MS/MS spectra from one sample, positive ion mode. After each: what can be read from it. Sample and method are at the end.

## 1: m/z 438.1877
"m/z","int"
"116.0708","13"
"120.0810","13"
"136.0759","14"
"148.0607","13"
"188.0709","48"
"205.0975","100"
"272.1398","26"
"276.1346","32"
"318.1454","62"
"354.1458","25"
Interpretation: Mass differences fit C6H10O5 to 276.1346. Ion formula probably C20H28N3O8+. A better scan would help confirm this. RT 2.0 min.

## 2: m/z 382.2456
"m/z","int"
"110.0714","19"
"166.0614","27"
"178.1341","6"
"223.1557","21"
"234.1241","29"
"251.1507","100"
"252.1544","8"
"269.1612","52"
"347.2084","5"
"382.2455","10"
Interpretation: Main product ions: 269.1612 C12H21N4O3+, 251.1507 C12H19N4O2+, 234.1241 C12H16N3O2+, 223.1557 C11H19N4O+, 166.0614 C7H8N3O2+, 110.0714 C5H8N3+. Tentatively CCC(C)C(N)C(=O)NC(Cc1cnc[nH]1)C(=O)NC(CC(C)C)C(=O)O or a related isomer (C18H31N5O4, [M+H]+). RT 2.1 min.

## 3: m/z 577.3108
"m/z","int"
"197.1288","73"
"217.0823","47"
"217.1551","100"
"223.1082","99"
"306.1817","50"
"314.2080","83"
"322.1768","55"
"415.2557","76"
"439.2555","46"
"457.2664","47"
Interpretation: No confident formula. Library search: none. RT 2.1 min.

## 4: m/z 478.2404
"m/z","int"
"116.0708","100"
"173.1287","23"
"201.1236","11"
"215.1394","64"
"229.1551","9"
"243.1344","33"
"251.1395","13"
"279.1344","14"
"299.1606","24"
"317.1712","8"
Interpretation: Fragment formulas: 243.1344 C11H19N2O4+, 215.1394 C10H19N2O3+, 116.0708 C5H10NO2+. C20H36N3O10+; most likely C20H35N3O10 as [M+H]+. No structure assigned. RT 2.1 min.

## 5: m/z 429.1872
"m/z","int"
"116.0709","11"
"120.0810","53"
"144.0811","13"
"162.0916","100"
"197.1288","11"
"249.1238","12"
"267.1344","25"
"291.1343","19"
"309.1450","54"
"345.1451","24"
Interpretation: Mass differences fit C6H10O5 to 267.1344, C6H12O6 to 249.1238. C19H29N2O9+; most likely C19H28N2O9 as [M+H]+. No structure assigned. A better scan would help confirm this. RT 2.1 min.

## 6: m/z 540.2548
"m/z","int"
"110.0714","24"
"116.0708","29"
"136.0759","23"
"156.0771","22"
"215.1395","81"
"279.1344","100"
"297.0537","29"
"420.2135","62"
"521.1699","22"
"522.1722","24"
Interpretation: Main product ions: 279.1344 C14H19N2O4+, 215.1395 C10H19N2O3+. C25H38N3O10+; most likely C25H37N3O10 as [M+H]+. No structure assigned. RT 2.1 min.

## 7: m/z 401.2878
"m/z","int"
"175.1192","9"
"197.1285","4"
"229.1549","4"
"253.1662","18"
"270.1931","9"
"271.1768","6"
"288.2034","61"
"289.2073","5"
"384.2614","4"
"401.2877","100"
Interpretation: Assigned ions: 288.2034 C12H26N5O3+, 270.1931 C12H24N5O2+, 253.1662 C12H21N4O2+. Likely leucylisoleucylarginine, CCC(C)C(NC(=O)C(N)CC(C)C)C(=O)NC(CCCN=C(N)N)C(=O)O or a close isomer (C18H36N6O4, [M+H]+). RT 2.1 min.

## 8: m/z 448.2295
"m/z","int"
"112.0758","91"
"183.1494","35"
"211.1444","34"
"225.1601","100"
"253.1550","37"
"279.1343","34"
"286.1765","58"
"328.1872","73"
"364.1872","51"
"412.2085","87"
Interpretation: Mass differences fit 2 H2O to 412.2085, C6H10O5 to 286.1765. Main product ions: 412.2085 C19H30N3O7+, 364.1872 C18H26N3O5+, 328.1872 C15H26N3O5+, 286.1765 C13H24N3O4+, 225.1601 C12H21N2O2+, 112.0758 C6H10NO+. C19H34N3O9+; most likely C19H33N3O9 as [M+H]+. No structure assigned. RT 2.1 min.

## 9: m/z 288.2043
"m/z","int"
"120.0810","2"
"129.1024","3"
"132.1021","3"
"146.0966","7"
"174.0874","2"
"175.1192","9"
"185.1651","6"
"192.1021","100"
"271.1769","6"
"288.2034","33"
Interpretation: Ion formula probably C12H26N5O3+. A better scan would help confirm this. RT 2.2 min.

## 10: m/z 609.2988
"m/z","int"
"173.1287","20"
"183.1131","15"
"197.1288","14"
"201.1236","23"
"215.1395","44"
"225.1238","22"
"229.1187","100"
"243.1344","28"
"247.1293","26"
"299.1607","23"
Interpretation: Fragments with one fitting formula: 173.1287 C8H17N2O2+. No confident formula. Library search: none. RT 2.2 min.

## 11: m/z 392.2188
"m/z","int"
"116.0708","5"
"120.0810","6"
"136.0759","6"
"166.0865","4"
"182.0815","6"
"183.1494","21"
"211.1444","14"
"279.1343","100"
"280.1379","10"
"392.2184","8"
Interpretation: Main product ions: 279.1343 C14H19N2O4+, 211.1444 C11H19N2O2+, 183.1494 C10H19N2O+, 182.0815 C9H12NO3+, 116.0708 C5H10NO2+. Tentatively Ile-Pro-Tyr, CCC(C)C(N)C(=O)N1CCCC1C(=O)NC(Cc1ccc(O)cc1)C(=O)O or a related isomer (C20H29N3O5, [M+H]+). Class: Carboxylic acids and derivatives. RT 2.2 min.
Chance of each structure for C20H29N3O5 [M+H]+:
- Ile-Pro-Tyr, CCC(C)C(N)C(=O)N1CCCC1C(=O)NC(Cc1ccc(O)cc1)C(=O)O: 0.16
- Leu-Pro-Tyr, CC(C)CC(N)C(=O)N1CCCC1C(=O)NC(Cc1ccc(O)cc1)C(=O)O: 0.11
- something else: 0.73

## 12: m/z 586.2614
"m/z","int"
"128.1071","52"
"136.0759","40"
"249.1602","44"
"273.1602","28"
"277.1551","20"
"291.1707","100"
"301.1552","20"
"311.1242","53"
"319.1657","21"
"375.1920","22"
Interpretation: Fragments: 311.1242 C14H19N2O6+, 291.1707 C16H23N2O3+, 128.1071 C7H14NO+. Ion formula probably C26H40N3O12+. RT 2.2 min.

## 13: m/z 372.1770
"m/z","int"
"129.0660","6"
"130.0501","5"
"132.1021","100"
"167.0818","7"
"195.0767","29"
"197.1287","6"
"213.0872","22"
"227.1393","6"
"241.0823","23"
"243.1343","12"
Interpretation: Mass differences fit C5H7NO3 to 243.1343. Fragment formulas: 195.0767 C9H11N2O3+, 132.1021 C6H14NO2+. C16H26N3O7+; most likely C16H25N3O7 as [M+H]+. No structure assigned. RT 2.2 min.
Chance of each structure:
- Glu-Glu-Ile, CCC(C)C(NC(=O)C(CCC(=O)O)NC(=O)C(N)CCC(=O)O)C(=O)O as [M+H-H2O]+: 0.05
- Glu-Glu-Leu, CC(C)CC(NC(=O)C(CCC(=O)O)NC(=O)C(N)CCC(=O)O)C(=O)O as [M+H-H2O]+: 0.04
- CCC(C)C(NC(=O)C(CCC(=O)O)NC(=O)C1CCC(=O)N1)C(=O)O as [M+H]+ (in silico): 0.04
- something else: 0.87

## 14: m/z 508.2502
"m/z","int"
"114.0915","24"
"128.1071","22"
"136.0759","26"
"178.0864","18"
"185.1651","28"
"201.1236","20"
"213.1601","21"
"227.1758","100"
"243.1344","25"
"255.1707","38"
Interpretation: Fragments with one fitting formula: 128.1071 C7H14NO+, 114.0915 C6H12NO+. Formula candidates: C21H38N3O11+ (93% of fragment height). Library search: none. RT 2.3 min.

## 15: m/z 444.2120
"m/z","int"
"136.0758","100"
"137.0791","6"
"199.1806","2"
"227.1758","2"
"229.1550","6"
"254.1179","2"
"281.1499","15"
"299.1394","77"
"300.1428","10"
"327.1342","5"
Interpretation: Fragment formulas: 327.1342 C18H19N2O4+, 299.1394 C17H19N2O3+, 281.1499 C14H21N2O4+, 229.1550 C11H21N2O3+. Tentatively Tyr-Tyr-Val, CC(C)C(NC(=O)C(Cc1ccc(O)cc1)NC(=O)C(N)Cc1ccc(O)cc1)C(=O)O or a related isomer (C23H29N3O6, [M+H]+). RT 2.3 min.
Chance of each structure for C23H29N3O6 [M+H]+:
- Tyr-Tyr-Val, CC(C)C(NC(=O)C(Cc1ccc(O)cc1)NC(=O)C(N)Cc1ccc(O)cc1)C(=O)O: 0.57
- something else: 0.43

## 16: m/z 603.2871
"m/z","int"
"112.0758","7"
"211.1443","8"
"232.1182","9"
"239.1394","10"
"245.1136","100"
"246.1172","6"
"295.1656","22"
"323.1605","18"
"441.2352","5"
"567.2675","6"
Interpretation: Fragment formulas: 323.1605 C16H23N2O5+, 295.1656 C15H23N2O4+, 245.1136 C10H17N2O5+, 239.1394 C12H19N2O3+. Ion formula probably C26H43N4O12+. RT 2.3 min.

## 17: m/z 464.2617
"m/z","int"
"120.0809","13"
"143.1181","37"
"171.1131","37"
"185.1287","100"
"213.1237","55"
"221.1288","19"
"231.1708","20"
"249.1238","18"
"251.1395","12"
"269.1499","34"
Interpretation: Fragments with one fitting formula: 171.1131 C8H15N2O2+, 143.1181 C7H15N2O+. No confident formula. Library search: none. RT 2.3 min.

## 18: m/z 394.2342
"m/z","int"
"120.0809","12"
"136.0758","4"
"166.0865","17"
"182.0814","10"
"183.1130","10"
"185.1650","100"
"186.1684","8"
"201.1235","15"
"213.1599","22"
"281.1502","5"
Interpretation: Main product ions: 213.1599 C11H21N2O2+, 201.1235 C9H17N2O3+, 185.1650 C10H21N2O+, 183.1130 C9H15N2O2+, 182.0814 C9H12NO3+, 166.0865 C9H12NO2+. Tentatively Val-Leu-Tyr, CC(C)CC(NC(=O)C(N)C(C)C)C(=O)NC(Cc1ccc(O)cc1)C(=O)O or a related isomer (C20H31N3O5, [M+H]+). Class: Polypeptides. RT 2.3 min.

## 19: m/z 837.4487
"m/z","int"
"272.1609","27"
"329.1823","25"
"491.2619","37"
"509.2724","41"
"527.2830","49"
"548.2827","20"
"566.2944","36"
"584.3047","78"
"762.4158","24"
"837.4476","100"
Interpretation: Mass differences fit C2H5NO2 to 762.4158. Ion formula probably C42H61N8O10+. Another ion of the same compound would help confirm this. RT 2.3 min.

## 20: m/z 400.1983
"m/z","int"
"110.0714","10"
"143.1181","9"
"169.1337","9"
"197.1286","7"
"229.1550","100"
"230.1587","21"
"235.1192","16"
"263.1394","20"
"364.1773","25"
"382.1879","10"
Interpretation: Mass differences fit 2 H2O to 364.1773. Assigned ions: 364.1773 C20H22N5O2+, 263.1394 C14H19N2O3+, 229.1550 C11H21N2O3+. Ion formula probably C20H26N5O4+. RT 2.3 min.

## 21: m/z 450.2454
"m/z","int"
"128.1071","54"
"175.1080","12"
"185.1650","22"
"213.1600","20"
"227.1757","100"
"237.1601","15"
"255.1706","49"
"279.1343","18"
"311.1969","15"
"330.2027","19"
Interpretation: Fragments with one fitting formula: 128.1071 C7H14NO+. No confident formula. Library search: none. RT 2.3 min.

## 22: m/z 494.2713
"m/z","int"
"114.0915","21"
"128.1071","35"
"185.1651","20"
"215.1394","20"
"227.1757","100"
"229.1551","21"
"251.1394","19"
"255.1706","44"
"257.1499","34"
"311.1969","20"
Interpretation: Fragments with one fitting formula: 128.1071 C7H14NO+, 114.0915 C6H12NO+. Formula candidates: C21H40N3O10+ (91% of fragment height). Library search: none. RT 2.3 min.

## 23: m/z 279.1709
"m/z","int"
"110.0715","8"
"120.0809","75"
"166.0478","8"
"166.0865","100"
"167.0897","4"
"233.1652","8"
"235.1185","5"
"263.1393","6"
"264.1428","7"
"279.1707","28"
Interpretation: Assigned ions: 263.1393 C14H19N2O3+, 233.1652 C14H21N2O+, 166.0865 C9H12NO2+. Tentatively H-Leu-Phe-OH, CC(C)CC(N)C(=O)NC(Cc1ccccc1)C(=O)O or a related isomer (C15H22N2O3, [M+H]+). RT 2.3 min.

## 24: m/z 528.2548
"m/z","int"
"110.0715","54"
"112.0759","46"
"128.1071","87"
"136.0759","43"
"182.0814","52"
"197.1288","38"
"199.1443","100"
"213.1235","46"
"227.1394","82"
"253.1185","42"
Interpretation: Fragments with one fitting formula: 128.1071 C7H14NO+, 112.0759 C6H10NO+, 110.0715 C5H8N3+. Commonly read as 110.0715 (histidine immonium), though other structures fit. Formula candidates: C24H38N3O10+ (100% of fragment height). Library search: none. RT 2.3 min.

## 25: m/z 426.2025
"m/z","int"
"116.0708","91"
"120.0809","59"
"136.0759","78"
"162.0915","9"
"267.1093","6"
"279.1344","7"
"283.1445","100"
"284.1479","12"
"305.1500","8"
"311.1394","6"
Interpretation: Fragment formulas: 283.1445 C17H19N2O2+, 162.0915 C10H12NO+, 116.0708 C5H10NO2+. Likely Phe-Tyr-Pro, NC(Cc1ccccc1)C(=O)NC(Cc1ccc(O)cc1)C(=O)N1CCCC1C(=O)O or a close isomer (C23H27N3O5, [M+H]+). Class: Carboxylic acids and derivatives. RT 2.4 min.
Chance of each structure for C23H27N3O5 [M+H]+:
- Phe-Tyr-Pro, NC(Cc1ccccc1)C(=O)NC(Cc1ccc(O)cc1)C(=O)N1CCCC1C(=O)O: 0.73
- something else: 0.27

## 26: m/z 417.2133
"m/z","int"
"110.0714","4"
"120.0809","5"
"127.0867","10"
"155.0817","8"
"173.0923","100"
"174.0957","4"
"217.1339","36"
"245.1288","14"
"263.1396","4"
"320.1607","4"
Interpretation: Fragments: 245.1288 C14H17N2O2+, 217.1339 C13H17N2O+, 173.0923 C7H13N2O3+, 155.0817 C7H11N2O2+, 127.0867 C6H11N2O+. Tentatively O=C(O)CNC(=O)C1CCCN1C(=O)C(Cc1ccccc1)NC(=O)C1CCCN1 or a related isomer (C21H28N4O5, [M+H]+). RT 2.4 min.
Chance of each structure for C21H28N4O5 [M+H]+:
- O=C(O)CNC(=O)C1CCCN1C(=O)C(Cc1ccccc1)NC(=O)C1CCCN1: 0.52
- something else: 0.48

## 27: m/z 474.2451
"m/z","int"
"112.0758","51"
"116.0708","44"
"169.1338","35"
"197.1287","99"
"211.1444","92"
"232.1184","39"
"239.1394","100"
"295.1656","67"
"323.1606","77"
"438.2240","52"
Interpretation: Mass differences fit 2 H2O to 438.2240. Fragment formulas: 239.1394 C12H19N2O3+, 197.1287 C10H17N2O2+. C21H36N3O9+; most likely C21H35N3O9 as [M+H]+. No structure assigned. RT 2.4 min.

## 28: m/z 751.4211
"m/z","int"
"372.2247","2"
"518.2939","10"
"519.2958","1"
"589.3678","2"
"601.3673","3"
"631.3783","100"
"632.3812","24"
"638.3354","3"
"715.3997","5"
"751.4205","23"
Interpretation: Formula candidates: C39H63N2O10S+ (100% of fragment height). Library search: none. RT 2.4 min.

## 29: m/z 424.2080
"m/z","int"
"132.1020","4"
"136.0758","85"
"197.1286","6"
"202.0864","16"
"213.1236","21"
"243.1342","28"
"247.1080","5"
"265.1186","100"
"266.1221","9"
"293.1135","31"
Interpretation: Fragments: 293.1135 C14H17N2O5+, 265.1186 C13H17N2O4+, 243.1342 C11H19N2O4+, 213.1236 C10H17N2O3+. Tentatively Tyr-Leu-Glu, CC(C)CC(NC(=O)C(N)Cc1ccc(O)cc1)C(=O)NC(CCC(=O)O)C(=O)O or a related isomer (C20H29N3O7, [M+H]+). RT 2.4 min.

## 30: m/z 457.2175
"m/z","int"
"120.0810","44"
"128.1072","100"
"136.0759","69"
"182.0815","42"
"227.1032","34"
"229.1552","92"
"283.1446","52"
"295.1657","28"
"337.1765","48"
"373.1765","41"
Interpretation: Mass differences fit C6H10O5 to 295.1657. C21H33N2O9+; most likely C21H32N2O9 as [M+H]+. No structure assigned. A better scan would help confirm this. RT 2.4 min.

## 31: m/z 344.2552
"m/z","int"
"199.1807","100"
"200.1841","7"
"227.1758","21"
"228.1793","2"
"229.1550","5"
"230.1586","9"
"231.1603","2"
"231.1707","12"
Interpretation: Fragments: 231.1707 C11H23N2O3+, 229.1550 C11H21N2O3+, 227.1758 C12H23N2O2+, 199.1807 C11H23N2O+. Tentatively Ile-Leu-Val, CCC(C)C(N)C(=O)NC(CC(C)C)C(=O)NC(C(=O)O)C(C)C or a related isomer (C17H33N3O4, [M+H]+). RT 2.4 min.
Chance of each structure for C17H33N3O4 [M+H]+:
- Leu-Leu-Val, CC(C)CC(N)C(=O)NC(CC(C)C)C(=O)NC(C(=O)O)C(C)C: 0.05
- Ile-Ile-Val, CCC(C)C(N)C(=O)NC(C(=O)NC(C(=O)O)C(C)C)C(C)CC: 0.05
- Ile-Leu-Val, CCC(C)C(N)C(=O)NC(CC(C)C)C(=O)NC(C(=O)O)C(C)C: 0.04
- Leu-Ile-Val, CCC(C)C(NC(=O)C(N)CC(C)C)C(=O)NC(C(=O)O)C(C)C: 0.03
- something else: 0.83

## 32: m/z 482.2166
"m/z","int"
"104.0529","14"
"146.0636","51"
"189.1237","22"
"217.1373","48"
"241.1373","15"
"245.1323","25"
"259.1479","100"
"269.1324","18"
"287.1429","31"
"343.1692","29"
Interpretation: Formula candidates: C19H36N3O9S+ (96% of fragment height). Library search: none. RT 2.4 min.

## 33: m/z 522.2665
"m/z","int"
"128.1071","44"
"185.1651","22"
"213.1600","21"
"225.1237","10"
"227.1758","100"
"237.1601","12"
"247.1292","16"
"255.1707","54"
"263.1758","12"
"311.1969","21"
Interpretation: Fragments with one fitting formula: 128.1071 C7H14NO+. Formula candidates: C22H40N3O11+ (93% of fragment height). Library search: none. RT 2.4 min.

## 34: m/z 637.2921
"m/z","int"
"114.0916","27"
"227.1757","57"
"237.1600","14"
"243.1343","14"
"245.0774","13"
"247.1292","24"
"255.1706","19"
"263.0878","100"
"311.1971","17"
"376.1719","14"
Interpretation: Fragments with one fitting formula: 114.0916 C6H12NO+. No confident formula. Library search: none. RT 2.4 min.

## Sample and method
Species: Mycobacterium sp. OK889
Instrument: Q Exactive
Preparation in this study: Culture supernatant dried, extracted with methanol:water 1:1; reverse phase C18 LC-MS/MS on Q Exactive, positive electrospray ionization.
Extract: methanol-water (1:1)
Strain: Mycobacterium sp. OK889
Method: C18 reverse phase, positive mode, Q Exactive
Medium: R2A
Material: culture supernatant
Study: Populus trees 153 microbial isolates
